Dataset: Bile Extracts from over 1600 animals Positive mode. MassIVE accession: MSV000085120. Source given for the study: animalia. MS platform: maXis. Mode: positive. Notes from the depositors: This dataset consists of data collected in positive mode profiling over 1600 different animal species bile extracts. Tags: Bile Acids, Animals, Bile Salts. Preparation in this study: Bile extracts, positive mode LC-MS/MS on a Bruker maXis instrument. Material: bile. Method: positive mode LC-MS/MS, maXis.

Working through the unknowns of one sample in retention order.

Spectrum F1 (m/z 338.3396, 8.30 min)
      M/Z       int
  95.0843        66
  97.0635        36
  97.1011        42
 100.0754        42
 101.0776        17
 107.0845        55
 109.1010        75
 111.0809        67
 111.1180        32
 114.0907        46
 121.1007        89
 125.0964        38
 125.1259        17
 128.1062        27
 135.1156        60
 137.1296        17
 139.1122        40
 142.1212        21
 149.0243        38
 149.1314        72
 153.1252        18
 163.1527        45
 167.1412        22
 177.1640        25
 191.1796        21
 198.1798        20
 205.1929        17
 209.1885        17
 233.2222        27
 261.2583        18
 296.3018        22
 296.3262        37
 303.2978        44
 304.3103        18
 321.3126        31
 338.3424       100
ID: Main product ions: 149.1314 C11H17+, 121.1007 C9H13+, 109.1010 C8H13+. C22H44NO+; most likely C22H43NO as [M+H]+. No structure assigned. Class: Fatty Acyls. (p = 0.92)

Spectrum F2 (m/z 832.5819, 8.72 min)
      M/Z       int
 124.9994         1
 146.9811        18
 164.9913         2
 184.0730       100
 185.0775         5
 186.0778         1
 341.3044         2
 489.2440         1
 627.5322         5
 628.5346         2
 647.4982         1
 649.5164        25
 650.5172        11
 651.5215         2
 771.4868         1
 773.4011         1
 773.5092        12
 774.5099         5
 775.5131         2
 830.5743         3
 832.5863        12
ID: Assigned ions: 773.5092 C43H75NaO8P+, 146.9811 C2H5NaO4P+. Best ion formula, uncertain: C46H84NNaO8P+. Class: Glycerophospholipids. (p = 0.61)

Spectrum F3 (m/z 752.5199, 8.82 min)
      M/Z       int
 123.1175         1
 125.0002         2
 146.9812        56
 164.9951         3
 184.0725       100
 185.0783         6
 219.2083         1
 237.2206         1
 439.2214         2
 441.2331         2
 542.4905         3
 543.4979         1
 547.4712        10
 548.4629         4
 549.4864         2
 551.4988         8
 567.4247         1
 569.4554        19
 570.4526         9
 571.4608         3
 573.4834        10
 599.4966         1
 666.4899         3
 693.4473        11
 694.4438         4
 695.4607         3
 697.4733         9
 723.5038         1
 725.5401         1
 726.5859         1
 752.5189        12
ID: Peaks explained: 569.4554 C37H61O4+, 184.0725 C5H15NO4P+. Best ion formula, uncertain: C42H75NO8P+. (p = 0.50)

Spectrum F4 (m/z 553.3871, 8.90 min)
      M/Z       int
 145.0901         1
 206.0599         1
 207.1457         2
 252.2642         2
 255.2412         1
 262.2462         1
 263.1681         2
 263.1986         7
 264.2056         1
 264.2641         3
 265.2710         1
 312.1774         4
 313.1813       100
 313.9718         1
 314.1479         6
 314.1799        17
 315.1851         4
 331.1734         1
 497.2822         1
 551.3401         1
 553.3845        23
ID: Best ion formula, uncertain: C30H58NaO5S+. (p = 0.71).
Candidates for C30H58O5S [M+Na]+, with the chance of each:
- Didodecyl 3,3'-sulphinylbispropionate, CCCCCCCCCCCCOC(=O)CC[S+]([O-])CCC(=O)OCCCCCCCCCCCC 0.37
- other 0.63

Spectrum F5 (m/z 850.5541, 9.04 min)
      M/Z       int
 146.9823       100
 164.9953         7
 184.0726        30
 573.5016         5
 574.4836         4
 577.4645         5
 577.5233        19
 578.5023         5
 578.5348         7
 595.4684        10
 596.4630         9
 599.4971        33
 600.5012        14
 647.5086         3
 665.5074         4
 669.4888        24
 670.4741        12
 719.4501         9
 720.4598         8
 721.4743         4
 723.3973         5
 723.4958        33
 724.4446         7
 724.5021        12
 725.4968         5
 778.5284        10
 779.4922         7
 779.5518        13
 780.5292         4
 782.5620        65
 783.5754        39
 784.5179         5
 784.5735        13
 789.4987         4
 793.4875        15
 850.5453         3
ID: Best ion formula, uncertain: C45H82NNaO10P+. This ion alone may not settle the call. (p = 0.76)

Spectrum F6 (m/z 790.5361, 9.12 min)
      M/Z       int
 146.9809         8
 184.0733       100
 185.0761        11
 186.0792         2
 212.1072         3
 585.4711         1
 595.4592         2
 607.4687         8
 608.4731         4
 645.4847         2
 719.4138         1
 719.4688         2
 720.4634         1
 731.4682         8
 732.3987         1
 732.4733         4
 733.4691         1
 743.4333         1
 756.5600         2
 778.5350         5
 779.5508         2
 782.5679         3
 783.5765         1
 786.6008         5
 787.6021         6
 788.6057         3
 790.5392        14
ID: Best ion formula, uncertain: C43H78NNaO8P+. Class: Glycerophospholipids. A better scan would help confirm this. (p = 0.80)

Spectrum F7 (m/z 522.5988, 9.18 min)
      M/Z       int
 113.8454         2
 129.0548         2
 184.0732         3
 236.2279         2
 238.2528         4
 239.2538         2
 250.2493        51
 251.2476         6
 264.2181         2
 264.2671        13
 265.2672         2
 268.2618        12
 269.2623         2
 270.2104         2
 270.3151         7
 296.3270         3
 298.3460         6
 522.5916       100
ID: Best ion formula, uncertain: C36H76N+. A better scan would help confirm this.

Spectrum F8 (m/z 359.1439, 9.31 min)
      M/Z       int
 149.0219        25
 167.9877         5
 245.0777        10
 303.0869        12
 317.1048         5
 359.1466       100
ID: Main product ions: 245.0777 C12H14NaO4+, 149.0219 C8H5O3+. [M+Na]+ of C18H24O6; a weak lead is Butylphthalyl butylglycolate, CCCCOC(=O)COC(=O)c1ccccc1C(=O)OCCCC or something close to it. (p = 0.52).
Candidates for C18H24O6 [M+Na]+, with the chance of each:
- Butylphthalyl butylglycolate, CCCCOC(=O)COC(=O)c1ccccc1C(=O)OCCCC 0.52
- other 0.48

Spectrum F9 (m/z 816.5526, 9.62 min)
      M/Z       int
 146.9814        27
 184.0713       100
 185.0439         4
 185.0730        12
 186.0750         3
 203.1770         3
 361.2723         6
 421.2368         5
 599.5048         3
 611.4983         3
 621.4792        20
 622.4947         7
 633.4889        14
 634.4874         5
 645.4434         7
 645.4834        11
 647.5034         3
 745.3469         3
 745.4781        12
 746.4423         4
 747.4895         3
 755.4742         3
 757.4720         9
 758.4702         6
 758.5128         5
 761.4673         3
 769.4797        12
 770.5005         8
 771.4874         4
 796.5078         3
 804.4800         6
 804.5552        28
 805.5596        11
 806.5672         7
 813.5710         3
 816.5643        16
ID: Main product ions: 758.4702 C43H69NO8P+, 745.4781 C43H70O8P+, 645.4434 C35H66O8P+, 361.2723 C23H37O3+. Best ion formula, uncertain: C47H79NO8P+.

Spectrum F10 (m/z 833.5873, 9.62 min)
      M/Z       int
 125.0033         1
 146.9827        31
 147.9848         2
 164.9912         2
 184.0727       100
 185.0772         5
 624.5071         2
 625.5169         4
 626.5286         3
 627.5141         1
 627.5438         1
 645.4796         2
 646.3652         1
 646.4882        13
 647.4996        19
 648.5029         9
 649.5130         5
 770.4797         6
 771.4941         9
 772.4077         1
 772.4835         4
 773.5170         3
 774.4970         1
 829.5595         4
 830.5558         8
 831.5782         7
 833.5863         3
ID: Tentatively the lipid PC 40:7 (C48H82NO8P, [M+H]+). The selected precursor is its M+1 isotope peak. (p = 0.68)

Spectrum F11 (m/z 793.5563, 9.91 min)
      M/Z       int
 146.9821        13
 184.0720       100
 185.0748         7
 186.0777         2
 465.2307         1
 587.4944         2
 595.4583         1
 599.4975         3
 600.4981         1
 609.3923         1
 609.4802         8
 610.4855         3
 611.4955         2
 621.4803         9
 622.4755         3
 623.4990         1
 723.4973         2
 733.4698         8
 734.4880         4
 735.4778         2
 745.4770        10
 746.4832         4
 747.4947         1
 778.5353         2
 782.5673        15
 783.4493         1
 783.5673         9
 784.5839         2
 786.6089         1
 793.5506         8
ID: Best ion formula, uncertain: C45H79NO8P+.

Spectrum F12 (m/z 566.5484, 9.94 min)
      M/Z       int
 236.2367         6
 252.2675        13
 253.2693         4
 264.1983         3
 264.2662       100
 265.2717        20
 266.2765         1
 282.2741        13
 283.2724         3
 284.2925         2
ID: Fragment formulas: 264.2662 C18H34N+, 252.2675 C17H34N+, 236.2367 C16H30N+. Tentatively the lipid Cer 36:1;O2 (C36H71NO3, [M+H]+). (p = 0.67)

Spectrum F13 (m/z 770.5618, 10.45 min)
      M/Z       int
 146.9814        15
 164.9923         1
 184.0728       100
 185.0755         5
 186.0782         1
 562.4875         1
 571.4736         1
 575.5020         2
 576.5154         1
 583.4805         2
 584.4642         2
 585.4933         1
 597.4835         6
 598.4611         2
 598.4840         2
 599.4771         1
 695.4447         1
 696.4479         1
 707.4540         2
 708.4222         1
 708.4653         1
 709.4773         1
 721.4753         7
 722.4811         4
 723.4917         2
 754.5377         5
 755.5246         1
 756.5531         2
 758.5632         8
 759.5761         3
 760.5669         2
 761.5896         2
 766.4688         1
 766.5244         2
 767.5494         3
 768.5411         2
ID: C43H81NO8P+; most likely C43H80NO8P as [M+H]+. No structure assigned. A better scan would help confirm this. (p = 0.74)

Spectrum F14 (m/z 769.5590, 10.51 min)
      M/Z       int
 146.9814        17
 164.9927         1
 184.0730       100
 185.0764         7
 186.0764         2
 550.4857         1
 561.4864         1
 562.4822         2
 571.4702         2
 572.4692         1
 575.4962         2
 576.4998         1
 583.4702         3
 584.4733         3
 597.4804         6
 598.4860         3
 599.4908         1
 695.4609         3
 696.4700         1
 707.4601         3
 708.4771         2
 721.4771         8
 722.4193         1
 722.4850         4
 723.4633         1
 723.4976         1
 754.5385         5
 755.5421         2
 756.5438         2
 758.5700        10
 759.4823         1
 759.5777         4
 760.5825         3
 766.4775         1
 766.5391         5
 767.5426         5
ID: Best ion formula, uncertain: C43H79NO8P+.

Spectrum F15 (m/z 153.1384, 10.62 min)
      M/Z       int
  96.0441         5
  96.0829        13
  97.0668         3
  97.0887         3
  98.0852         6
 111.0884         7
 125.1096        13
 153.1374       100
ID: Composition C9H17N2+; not identified further. A better scan would help confirm this.

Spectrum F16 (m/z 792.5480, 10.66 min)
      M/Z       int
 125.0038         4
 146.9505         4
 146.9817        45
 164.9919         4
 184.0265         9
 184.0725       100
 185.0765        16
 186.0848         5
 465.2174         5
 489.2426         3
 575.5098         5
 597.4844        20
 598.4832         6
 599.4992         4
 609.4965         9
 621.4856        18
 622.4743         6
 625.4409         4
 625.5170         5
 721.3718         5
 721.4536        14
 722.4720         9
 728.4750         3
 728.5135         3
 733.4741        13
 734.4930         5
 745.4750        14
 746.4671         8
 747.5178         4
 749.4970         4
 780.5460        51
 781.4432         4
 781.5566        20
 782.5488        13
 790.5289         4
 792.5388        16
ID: Peaks explained: 733.4741 C42H70O8P+, 722.4720 C40H69NO8P+, 622.4743 C33H69NO7P+, 609.4965 C37H70O4P+, 598.4832 C38H64NO4+, 184.0725 C5H15NO4P+. Best ion formula, uncertain: C45H79NO8P+.
